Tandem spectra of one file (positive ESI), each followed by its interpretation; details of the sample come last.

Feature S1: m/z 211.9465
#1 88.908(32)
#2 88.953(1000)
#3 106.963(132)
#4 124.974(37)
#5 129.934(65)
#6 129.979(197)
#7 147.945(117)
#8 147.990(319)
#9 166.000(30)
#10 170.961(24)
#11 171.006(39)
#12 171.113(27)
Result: Reads as inorganic or metal-containing ion. (p = 0.80). RT 9.0 min.

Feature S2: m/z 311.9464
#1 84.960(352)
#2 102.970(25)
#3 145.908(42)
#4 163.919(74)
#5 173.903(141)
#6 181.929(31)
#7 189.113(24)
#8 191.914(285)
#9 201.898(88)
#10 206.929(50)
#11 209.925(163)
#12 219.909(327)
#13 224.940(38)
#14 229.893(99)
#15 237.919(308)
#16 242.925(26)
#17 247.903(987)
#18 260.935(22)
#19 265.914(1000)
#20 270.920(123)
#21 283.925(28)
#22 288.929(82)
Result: Reads as inorganic or metal-containing ion. (p = 0.80). RT 9.0 min.

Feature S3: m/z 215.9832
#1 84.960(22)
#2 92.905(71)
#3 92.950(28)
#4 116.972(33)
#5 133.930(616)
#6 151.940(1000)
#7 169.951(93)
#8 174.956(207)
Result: Reads as inorganic or metal-containing ion. (p = 0.80). RT 9.0 min.

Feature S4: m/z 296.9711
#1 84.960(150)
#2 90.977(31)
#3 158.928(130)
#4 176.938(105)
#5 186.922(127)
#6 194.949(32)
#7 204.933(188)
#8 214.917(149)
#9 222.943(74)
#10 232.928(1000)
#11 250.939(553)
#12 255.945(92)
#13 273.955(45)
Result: Reads as inorganic or metal-containing ion. (p = 0.80). RT 9.0 min.

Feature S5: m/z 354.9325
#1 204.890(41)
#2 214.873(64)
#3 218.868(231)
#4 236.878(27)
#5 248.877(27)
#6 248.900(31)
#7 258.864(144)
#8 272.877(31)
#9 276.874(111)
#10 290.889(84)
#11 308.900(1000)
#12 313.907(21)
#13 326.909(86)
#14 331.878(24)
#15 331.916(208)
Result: Reads as inorganic or metal-containing ion. (p = 0.80). RT 9.0 min.

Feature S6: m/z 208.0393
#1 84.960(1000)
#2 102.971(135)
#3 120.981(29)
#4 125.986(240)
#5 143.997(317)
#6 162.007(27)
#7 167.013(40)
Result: Reads as calcium adduct ion (CaC7H10N3O2+). (p = 0.80). RT 9.0 min.

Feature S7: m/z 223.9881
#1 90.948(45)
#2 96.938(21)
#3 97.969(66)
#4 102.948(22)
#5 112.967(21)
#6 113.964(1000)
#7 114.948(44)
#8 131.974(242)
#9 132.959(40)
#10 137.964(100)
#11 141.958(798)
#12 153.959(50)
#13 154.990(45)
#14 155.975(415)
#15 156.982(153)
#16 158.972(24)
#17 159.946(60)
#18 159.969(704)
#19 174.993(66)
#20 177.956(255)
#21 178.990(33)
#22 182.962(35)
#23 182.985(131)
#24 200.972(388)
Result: Reads as inorganic or metal-containing ion. (p = 0.80). RT 9.0 min.

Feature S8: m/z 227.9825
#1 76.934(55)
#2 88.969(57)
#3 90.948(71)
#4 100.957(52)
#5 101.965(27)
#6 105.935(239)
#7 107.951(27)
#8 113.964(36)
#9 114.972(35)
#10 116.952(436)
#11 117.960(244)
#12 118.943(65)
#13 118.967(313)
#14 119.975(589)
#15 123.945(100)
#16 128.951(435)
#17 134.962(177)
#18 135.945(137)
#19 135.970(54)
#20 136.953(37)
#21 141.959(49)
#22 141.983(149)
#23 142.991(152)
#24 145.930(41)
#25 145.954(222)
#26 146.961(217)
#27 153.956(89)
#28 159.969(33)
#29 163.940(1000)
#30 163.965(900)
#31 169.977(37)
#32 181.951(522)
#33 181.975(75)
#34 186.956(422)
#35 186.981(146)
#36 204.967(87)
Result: Reads as inorganic or metal-containing ion. (p = 0.80). RT 9.0 min.

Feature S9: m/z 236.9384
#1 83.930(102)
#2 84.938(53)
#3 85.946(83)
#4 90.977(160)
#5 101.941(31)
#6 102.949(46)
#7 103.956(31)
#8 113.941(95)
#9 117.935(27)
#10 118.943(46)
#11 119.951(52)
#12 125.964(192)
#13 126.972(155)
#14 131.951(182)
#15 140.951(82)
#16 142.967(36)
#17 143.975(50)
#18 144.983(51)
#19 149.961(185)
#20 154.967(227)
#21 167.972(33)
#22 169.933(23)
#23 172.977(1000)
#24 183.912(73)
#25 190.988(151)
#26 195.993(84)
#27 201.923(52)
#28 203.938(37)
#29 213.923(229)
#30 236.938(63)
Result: Reads as inorganic or metal-containing ion. (p = 0.80). RT 9.1 min.

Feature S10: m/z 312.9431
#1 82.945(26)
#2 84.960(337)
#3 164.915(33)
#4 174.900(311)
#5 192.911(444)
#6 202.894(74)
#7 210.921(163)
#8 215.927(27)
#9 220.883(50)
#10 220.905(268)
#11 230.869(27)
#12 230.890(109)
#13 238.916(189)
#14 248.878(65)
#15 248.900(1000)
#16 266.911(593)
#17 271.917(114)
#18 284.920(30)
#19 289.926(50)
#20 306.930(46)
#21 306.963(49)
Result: Reads as inorganic or metal-containing ion. (p = 0.80). RT 9.1 min.

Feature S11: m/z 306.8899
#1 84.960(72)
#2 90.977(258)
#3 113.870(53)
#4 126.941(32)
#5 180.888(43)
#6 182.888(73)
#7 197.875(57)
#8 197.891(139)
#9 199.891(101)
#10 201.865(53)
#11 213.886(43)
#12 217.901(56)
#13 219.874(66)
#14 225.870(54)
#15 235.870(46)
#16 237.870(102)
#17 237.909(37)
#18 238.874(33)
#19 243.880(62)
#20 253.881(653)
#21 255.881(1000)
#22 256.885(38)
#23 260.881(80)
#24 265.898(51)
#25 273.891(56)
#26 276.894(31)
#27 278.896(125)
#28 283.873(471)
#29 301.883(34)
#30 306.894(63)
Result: Reads as inorganic or metal-containing ion. (p = 0.80). RT 9.2 min.

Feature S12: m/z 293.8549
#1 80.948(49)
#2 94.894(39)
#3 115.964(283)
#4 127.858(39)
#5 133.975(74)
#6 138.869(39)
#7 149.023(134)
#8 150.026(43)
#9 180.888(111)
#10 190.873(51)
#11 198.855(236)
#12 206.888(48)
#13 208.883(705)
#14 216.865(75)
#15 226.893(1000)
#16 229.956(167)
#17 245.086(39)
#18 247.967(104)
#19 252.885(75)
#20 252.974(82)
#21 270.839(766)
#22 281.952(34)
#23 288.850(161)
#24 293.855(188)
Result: Reads as inorganic or metal-containing ion. (p = 0.80). RT 9.3 min.

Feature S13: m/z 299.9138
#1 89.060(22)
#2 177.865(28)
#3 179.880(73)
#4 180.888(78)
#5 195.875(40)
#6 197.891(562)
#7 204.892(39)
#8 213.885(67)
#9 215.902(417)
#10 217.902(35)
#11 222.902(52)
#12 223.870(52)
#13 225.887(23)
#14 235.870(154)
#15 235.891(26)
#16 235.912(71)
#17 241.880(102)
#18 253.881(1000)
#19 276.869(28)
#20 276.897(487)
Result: Reads as inorganic or metal-containing ion. (p = 0.80). RT 9.3 min.

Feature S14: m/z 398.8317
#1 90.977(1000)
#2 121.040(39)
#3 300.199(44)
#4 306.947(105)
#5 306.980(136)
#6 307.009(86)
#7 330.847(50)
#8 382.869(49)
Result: Reads as inorganic or metal-containing ion. A better scan would help confirm this. (p = 0.74). RT 9.4 min.

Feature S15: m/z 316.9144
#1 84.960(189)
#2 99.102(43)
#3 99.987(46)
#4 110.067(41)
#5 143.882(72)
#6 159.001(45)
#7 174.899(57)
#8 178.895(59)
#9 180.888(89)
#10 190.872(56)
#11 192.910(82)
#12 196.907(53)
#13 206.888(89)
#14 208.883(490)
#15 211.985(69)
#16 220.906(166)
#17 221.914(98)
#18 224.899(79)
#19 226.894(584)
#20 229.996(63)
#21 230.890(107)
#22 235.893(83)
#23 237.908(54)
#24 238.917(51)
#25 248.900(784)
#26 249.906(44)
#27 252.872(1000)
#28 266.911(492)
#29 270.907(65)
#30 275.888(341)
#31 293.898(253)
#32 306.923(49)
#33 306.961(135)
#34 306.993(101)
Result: Reads as inorganic or metal-containing ion. (p = 0.80). RT 9.4 min.

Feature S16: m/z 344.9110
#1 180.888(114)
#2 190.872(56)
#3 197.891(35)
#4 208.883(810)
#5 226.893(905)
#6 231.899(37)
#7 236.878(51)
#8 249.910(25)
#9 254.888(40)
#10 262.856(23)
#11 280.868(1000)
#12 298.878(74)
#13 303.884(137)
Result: Reads as inorganic or metal-containing ion. (p = 0.80). RT 9.4 min.

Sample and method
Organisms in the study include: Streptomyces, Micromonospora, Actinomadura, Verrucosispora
Mass spectrometer: Q Exactive
Material: bacterial culture crude extract
Strain: PTE-086
Method: Q Exactive, C18, positive mode
Time: 7 days
Extract: ethyl acetate
Medium: medium A1
Study: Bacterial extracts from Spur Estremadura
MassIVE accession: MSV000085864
